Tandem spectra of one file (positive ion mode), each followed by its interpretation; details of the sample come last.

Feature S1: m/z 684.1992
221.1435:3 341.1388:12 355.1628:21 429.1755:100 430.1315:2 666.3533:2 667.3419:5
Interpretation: Reads as siloxane background ion. This scan alone may not settle the call. RT 150 s.

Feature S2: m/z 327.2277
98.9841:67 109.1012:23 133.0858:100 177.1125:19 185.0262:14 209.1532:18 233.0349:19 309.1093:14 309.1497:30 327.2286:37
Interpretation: Tentative composition C17H31N2O4+. Another ion of the same compound would help confirm this. RT 165 s.
Fragment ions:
  109.1012 C8H13+
  209.1532 C13H21O2+
  327.2286 C17H31N2O4+ precursor

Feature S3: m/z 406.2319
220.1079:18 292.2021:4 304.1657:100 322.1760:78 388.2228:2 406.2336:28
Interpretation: Formula candidates: C21H32N3O5+ (100% of fragment height). If right, neutral C21H31N3O5, [M+H]+. Assuming C21H32N3O5+: peaks explained: 322.1760 C16H24N3O4+, 304.1657 C16H22N3O3+, 220.1079 C11H14N3O2+. RT 167 s.

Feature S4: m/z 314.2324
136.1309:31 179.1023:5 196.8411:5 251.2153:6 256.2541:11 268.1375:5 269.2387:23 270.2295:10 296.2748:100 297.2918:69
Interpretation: Tentative composition C17H32NO4+. This scan alone may not settle the call. Much of the strong signal is not assigned to this ion. RT 163 s.

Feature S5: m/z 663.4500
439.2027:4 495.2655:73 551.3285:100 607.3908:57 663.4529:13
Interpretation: [M+H]+ of C42H63O4P, probably Tris(2,4-di-tert-butylphenyl)phosphate, CC(C)(C)c1ccc(OP(=O)(Oc2ccc(C(C)(C)C)cc2C(C)(C)C)Oc2ccc(C(C)(C)C)cc2C(C)(C)C)c(C(C)(C)C)c1. RT 139 s.
Fragment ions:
  439.2027 C26H32O4P+
  495.2655 C30H40O4P+
  551.3285 C34H48O4P+
  607.3908 C38H56O4P+ loss of C4H8
  663.4529 C42H64O4P+ precursor
Structure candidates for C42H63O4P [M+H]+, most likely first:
  Tris(2,4-di-tert-butylphenyl)phosphate, CC(C)(C)c1ccc(OP(=O)(Oc2ccc(C(C)(C)C)cc2C(C)(C)C)Oc2ccc(C(C)(C)C)cc2C(C)(C)C)c(C(C)(C)C)c1: 80%
  tris(3,5-ditert-butylphenyl) phosphate, CC(C)(C)c1cc(OP(=O)(Oc2cc(C(C)(C)C)cc(C(C)(C)C)c2)Oc2cc(C(C)(C)C)cc(C(C)(C)C)c2)cc(C(C)(C)C)c1: 4%
  not listed: 16%

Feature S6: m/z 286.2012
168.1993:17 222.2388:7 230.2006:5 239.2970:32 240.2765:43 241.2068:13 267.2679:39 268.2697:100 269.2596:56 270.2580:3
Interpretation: Composition C15H28NO4+; not identified further. This scan alone may not settle the call. Much of the strong signal is not assigned to this ion. RT 167 s.

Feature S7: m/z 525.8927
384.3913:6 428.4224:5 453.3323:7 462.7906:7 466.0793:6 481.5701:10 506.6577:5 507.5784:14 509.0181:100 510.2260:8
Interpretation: Reads as inorganic or metal-containing ion. This scan alone may not settle the call. RT 149 s.

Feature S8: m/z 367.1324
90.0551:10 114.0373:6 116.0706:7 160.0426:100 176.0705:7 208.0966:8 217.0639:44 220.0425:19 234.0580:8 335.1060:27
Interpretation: [M+H]+ of C17H22N2O5S, probably COC(=O)C(NC(=O)Cc1ccccc1)C1NC(C(=O)O)C(C)(C)S1. Class: Carboxylic acids and derivatives. RT 169 s.
Fragment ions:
  90.0551 C3H8NO2+
  114.0373 C5H8NS+
  116.0706 C5H10NO2+
  160.0426 C6H10NO2S+
  176.0705 C10H10NO2+
  208.0966 C11H14NO3+
  220.0425 C11H10NO2S+
  234.0580 C12H12NO2S+
  335.1060 C16H19N2O4S+ loss of CH4O
Structure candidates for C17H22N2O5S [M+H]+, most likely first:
  COC(=O)C(NC(=O)Cc1ccccc1)C1NC(C(=O)O)C(C)(C)S1: 72%
  not listed: 28%

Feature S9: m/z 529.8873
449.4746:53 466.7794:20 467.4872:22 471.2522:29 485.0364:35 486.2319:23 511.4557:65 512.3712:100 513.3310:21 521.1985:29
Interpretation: Reads as inorganic or metal-containing ion. This scan alone may not settle the call. RT 145 s.

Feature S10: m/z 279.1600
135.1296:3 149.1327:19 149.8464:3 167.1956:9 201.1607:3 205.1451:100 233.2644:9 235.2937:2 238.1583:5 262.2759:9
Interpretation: Tentative composition C16H23O4+. This scan alone may not settle the call. RT 155 s.

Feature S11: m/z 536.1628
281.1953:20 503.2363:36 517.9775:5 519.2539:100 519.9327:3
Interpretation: Reads as siloxane background ion. This scan alone may not settle the call. RT 137 s.

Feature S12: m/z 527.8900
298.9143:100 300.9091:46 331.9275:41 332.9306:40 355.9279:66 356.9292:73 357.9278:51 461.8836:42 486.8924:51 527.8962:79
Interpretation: Reads as inorganic or metal-containing ion. RT 131 s.

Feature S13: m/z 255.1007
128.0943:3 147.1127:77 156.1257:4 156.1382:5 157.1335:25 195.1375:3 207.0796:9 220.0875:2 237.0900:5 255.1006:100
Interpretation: C8H19N2O5S+; most likely C8H18N2O5S as [M+H]+. No structure assigned. RT 164 s.
Fragment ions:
  147.1127 C6H15N2O2+
  157.1335 C8H17N2O+ loss of H2O4S
  207.0796 C7H15N2O3S+ loss of CH4O2
  237.0900 C8H17N2O4S+ loss of H2O
  255.1006 C8H19N2O5S+ precursor
Structure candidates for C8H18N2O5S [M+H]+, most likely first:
  O=S(=O)(O)CC[N+]1([O-])CCN(CCO)CC1 (in silico): 21%
  not listed: 79%

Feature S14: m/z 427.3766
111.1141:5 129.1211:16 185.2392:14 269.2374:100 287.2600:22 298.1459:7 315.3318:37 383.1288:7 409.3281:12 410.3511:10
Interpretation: Tentative composition C26H51O4+. This scan alone may not settle the call. Much of the strong signal is not assigned to this ion. RT 134 s.

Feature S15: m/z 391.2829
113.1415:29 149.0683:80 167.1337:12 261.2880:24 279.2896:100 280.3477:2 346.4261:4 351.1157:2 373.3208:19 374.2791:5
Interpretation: Tentative composition C24H39O4+. This scan alone may not settle the call. Much of the strong signal is not assigned to this ion. RT 139 s.

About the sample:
Organism: Homo sapiens
Mass spectrometer: LTQ Orbitrap Velos
Sample: time: 12 h; method: lipidomics LC-MS/MS positive mode, HSS T3 column, LTQ Orbitrap Velos; treatment: icMERS-CoV infection; material: primary human airway epithelial cells
Data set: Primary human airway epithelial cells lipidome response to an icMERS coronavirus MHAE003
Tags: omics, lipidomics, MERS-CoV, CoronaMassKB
